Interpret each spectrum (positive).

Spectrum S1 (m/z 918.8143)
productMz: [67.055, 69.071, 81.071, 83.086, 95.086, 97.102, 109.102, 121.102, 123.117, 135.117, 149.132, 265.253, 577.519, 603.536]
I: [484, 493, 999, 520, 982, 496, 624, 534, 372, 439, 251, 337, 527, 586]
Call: By mass alone: 123.117 C9H15+, 121.102 C9H13+, 109.102 C8H13+, 97.102 C7H13+, 95.086 C7H11+, 83.086 C6H11+, 81.071 C6H9+, 69.071 C5H9+, 67.055 C5H7+. No formula scored well. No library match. Retention time: 64.0 min.

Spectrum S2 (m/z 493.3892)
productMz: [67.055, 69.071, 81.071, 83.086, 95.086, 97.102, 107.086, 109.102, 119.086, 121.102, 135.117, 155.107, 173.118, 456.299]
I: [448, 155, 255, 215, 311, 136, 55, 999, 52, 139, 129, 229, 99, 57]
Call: By mass alone: 155.107 C9H15O2+, 121.102 C9H13+, 119.086 C9H11+, 109.102 C8H13+, 107.086 C8H11+, 97.102 C7H13+, 95.086 C7H11+, 83.086 C6H11+, 81.071 C6H9+, 69.071 C5H9+, 67.055 C5H7+. No formula scored well. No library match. Retention time: 63.7 min.

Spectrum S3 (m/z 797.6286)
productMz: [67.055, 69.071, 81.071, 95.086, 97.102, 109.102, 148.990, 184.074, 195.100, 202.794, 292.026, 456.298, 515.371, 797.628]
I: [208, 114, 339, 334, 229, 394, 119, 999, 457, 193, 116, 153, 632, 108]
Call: By mass alone: 109.102 C8H13+, 97.102 C7H13+, 95.086 C7H11+, 81.071 C6H9+, 69.071 C5H9+, 67.055 C5H7+. No formula scored well. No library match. Retention time: 64.2 min.

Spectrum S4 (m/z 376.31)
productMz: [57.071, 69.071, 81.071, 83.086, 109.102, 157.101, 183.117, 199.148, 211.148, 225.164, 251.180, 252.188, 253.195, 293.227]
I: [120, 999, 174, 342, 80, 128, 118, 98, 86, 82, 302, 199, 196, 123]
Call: By mass alone: 157.101 C12H13+, 109.102 C8H13+, 83.086 C6H11+, 81.071 C6H9+, 69.071 C5H9+, 57.071 C4H9+. No formula scored well. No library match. Retention time: 63.9 min.

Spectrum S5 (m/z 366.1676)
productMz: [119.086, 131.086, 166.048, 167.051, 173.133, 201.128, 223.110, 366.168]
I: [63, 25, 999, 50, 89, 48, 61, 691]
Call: By mass alone: 119.086 C9H11+. No formula scored well. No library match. Retention time: 62.5 min.

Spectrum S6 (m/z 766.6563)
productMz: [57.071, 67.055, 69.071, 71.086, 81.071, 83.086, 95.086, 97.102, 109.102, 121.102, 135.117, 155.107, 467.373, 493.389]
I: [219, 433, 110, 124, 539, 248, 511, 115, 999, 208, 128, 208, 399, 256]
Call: By mass alone: 155.107 C9H15O2+, 121.102 C9H13+, 109.102 C8H13+, 97.102 C7H13+, 95.086 C7H11+, 83.086 C6H11+, 81.071 C6H9+, 71.086 C5H11+, 69.071 C5H9+, 67.055 C5H7+, 57.071 C4H9+. No formula scored well. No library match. Retention time: 63.8 min.

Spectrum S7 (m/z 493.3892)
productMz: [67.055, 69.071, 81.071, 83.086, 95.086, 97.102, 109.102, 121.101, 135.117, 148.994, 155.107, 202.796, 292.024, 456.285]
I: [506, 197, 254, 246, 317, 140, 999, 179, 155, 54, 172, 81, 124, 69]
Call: By mass alone: 121.101 C9H13+, 109.102 C8H13+, 97.102 C7H13+, 95.086 C7H11+, 83.086 C6H11+, 81.071 C6H9+, 69.071 C5H9+, 67.055 C5H7+. No formula scored well. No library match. Retention time: 64.1 min.

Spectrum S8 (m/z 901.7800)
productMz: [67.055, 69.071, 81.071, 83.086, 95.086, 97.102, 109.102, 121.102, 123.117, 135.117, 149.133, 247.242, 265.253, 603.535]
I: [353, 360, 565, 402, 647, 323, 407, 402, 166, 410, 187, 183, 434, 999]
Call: By mass alone: 123.117 C9H15+, 121.102 C9H13+, 109.102 C8H13+, 97.102 C7H13+, 95.086 C7H11+, 83.086 C6H11+, 81.071 C6H9+, 69.071 C5H9+, 67.055 C5H7+. No formula scored well. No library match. Retention time: 64.0 min.

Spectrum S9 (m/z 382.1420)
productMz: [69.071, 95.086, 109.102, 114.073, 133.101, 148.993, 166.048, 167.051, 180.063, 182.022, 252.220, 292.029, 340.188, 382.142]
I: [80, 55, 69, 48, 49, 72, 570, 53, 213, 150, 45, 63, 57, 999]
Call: By mass alone: 133.101 C10H13+, 109.102 C8H13+, 95.086 C7H11+, 69.071 C5H9+. No formula scored well. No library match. Retention time: 63.7 min.

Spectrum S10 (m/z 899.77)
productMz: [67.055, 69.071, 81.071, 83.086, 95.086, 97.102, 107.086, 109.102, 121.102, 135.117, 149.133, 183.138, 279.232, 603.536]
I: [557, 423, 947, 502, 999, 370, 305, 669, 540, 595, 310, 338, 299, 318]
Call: By mass alone: 121.102 C9H13+, 109.102 C8H13+, 107.086 C8H11+, 97.102 C7H13+, 95.086 C7H11+, 83.086 C6H11+, 81.071 C6H9+, 69.071 C5H9+, 67.055 C5H7+. No formula scored well. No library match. Retention time: 64.0 min.

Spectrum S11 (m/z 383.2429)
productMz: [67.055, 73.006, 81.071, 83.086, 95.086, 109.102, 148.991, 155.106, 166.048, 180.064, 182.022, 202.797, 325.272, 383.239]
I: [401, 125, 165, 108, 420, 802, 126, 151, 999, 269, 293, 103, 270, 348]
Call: By mass alone: 109.102 C8H13+, 95.086 C7H11+, 83.086 C6H11+, 81.071 C6H9+, 67.055 C5H7+. No formula scored well. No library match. Retention time: 63.9 min.

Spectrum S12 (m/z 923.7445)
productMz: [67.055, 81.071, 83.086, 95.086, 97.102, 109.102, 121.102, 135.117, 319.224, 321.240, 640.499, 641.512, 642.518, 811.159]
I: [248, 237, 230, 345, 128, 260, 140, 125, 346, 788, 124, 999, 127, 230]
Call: By mass alone: 121.102 C9H13+, 109.102 C8H13+, 97.102 C7H13+, 95.086 C7H11+, 83.086 C6H11+, 81.071 C6H9+, 67.055 C5H7+. No formula scored well. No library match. Retention time: 63.2 min.

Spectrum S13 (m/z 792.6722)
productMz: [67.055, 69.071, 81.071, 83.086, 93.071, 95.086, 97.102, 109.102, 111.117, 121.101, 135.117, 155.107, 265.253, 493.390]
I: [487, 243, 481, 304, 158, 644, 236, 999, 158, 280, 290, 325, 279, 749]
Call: By mass alone: 121.101 C9H13+, 111.117 C8H15+, 109.102 C8H13+, 97.102 C7H13+, 95.086 C7H11+, 93.071 C7H9+, 83.086 C6H11+, 81.071 C6H9+, 69.071 C5H9+, 67.055 C5H7+. No formula scored well. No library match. Retention time: 64.2 min.

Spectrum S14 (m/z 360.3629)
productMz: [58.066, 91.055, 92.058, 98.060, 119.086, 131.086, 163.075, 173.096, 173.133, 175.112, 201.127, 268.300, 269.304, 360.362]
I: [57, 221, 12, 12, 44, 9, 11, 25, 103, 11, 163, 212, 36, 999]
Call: By mass alone: 119.086 C9H11+, 98.060 C5H8NO+, 91.055 C7H7+, 58.066 C3H8N+. No formula scored well. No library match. Retention time: 64.1 min.

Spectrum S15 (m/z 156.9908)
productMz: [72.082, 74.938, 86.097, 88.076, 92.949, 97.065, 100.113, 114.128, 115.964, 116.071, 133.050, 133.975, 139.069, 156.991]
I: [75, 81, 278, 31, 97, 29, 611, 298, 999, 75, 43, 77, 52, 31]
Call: No formula scored well. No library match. Retention time: 63.8 min.

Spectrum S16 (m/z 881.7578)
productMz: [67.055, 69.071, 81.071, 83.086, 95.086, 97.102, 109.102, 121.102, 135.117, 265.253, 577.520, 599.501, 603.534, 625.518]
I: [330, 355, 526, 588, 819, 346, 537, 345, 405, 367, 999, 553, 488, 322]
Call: By mass alone: 121.102 C9H13+, 109.102 C8H13+, 97.102 C7H13+, 95.086 C7H11+, 83.086 C6H11+, 81.071 C6H9+, 69.071 C5H9+, 67.055 C5H7+. No formula scored well. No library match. Retention time: 63.1 min.

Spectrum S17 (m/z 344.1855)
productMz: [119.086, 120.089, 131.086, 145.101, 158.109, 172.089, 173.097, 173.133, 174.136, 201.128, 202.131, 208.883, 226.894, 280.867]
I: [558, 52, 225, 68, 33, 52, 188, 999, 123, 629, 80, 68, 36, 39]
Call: By mass alone: 145.101 C11H13+, 131.086 C10H11+, 119.086 C9H11+. No formula scored well. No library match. Retention time: 64.0 min.

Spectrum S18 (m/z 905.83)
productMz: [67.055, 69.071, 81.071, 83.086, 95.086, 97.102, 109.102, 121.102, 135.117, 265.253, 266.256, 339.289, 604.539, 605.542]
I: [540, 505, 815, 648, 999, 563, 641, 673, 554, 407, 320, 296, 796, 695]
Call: By mass alone: 121.102 C9H13+, 109.102 C8H13+, 97.102 C7H13+, 95.086 C7H11+, 83.086 C6H11+, 81.071 C6H9+, 69.071 C5H9+, 67.055 C5H7+. No formula scored well. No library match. Retention time: 62.7 min.

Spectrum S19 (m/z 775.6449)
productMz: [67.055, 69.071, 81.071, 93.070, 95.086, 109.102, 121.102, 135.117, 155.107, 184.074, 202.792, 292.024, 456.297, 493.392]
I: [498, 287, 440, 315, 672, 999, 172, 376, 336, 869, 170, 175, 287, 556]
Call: By mass alone: 121.102 C9H13+, 109.102 C8H13+, 95.086 C7H11+, 93.070 C7H9+, 81.071 C6H9+, 69.071 C5H9+, 67.055 C5H7+. No formula scored well. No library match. Retention time: 63.7 min.

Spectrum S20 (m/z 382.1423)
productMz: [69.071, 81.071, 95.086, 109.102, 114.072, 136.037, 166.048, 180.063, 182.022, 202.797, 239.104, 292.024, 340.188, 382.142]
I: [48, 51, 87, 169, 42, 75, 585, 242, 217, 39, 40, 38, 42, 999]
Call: By mass alone: 109.102 C8H13+, 95.086 C7H11+, 81.071 C6H9+, 69.071 C5H9+. No formula scored well. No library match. Retention time: 64.0 min.

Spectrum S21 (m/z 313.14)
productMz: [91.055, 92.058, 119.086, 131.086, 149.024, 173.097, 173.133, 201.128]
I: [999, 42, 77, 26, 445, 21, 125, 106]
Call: By mass alone: 119.086 C9H11+, 91.055 C7H7+. No formula scored well. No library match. Retention time: 64.2 min.

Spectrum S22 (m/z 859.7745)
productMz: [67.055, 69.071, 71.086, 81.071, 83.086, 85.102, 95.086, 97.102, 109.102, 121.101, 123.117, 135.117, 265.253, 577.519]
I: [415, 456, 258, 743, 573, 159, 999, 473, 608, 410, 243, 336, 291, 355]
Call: By mass alone: 123.117 C9H15+, 121.101 C9H13+, 109.102 C8H13+, 97.102 C7H13+, 95.086 C7H11+, 85.102 C6H13+, 83.086 C6H11+, 81.071 C6H9+, 71.086 C5H11+, 69.071 C5H9+, 67.055 C5H7+. No formula scored well. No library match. Retention time: 62.4 min.

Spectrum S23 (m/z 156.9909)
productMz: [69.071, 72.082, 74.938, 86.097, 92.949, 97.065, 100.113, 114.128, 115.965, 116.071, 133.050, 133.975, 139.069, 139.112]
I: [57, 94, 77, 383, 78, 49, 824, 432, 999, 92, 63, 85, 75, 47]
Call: No formula scored well. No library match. Retention time: 63.5 min.

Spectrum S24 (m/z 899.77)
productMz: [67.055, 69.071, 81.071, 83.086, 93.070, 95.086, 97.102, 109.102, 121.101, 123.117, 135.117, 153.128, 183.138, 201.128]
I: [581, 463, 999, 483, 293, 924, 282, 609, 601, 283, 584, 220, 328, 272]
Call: By mass alone: 123.117 C9H15+, 121.101 C9H13+, 109.102 C8H13+, 97.102 C7H13+, 95.086 C7H11+, 93.070 C7H9+, 83.086 C6H11+, 81.071 C6H9+, 69.071 C5H9+, 67.055 C5H7+. No formula scored well. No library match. Retention time: 63.2 min.

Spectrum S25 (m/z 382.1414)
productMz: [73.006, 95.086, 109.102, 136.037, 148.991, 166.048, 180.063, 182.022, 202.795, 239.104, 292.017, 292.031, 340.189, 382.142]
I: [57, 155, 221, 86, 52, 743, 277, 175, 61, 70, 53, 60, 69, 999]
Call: By mass alone: 109.102 C8H13+, 95.086 C7H11+. No formula scored well. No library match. Retention time: 63.3 min.

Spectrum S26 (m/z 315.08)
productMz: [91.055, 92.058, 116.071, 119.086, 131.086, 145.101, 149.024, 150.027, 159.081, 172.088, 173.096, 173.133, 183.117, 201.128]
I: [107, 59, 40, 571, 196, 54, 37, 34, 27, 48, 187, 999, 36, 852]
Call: By mass alone: 145.101 C11H13+, 131.086 C10H11+, 119.086 C9H11+, 91.055 C7H7+. No formula scored well. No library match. Retention time: 63.9 min.

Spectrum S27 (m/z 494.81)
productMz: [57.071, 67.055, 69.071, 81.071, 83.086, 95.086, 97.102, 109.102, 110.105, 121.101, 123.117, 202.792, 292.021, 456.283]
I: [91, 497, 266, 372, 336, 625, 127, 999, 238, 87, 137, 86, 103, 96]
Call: By mass alone: 123.117 C9H15+, 121.101 C9H13+, 109.102 C8H13+, 97.102 C7H13+, 95.086 C7H11+, 83.086 C6H11+, 81.071 C6H9+, 69.071 C5H9+, 67.055 C5H7+, 57.071 C4H9+. No formula scored well. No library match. Retention time: 62.6 min.

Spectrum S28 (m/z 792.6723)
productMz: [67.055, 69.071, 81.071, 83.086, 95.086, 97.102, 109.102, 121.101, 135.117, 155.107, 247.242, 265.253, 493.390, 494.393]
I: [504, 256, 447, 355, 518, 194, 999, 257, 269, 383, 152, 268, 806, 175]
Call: By mass alone: 121.101 C9H13+, 109.102 C8H13+, 97.102 C7H13+, 95.086 C7H11+, 83.086 C6H11+, 81.071 C6H9+, 69.071 C5H9+, 67.055 C5H7+. No formula scored well. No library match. Retention time: 63.3 min.

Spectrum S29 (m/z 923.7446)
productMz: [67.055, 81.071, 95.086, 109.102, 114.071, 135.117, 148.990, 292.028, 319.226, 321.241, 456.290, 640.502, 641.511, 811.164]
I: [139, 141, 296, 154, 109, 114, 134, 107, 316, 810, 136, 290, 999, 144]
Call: By mass alone: 109.102 C8H13+, 95.086 C7H11+, 81.071 C6H9+, 67.055 C5H7+. No formula scored well. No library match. Retention time: 64.2 min.

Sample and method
Source: Aspergillus aculeatus
MS platform: Q Exactive
Project: FAC-MS A terreus
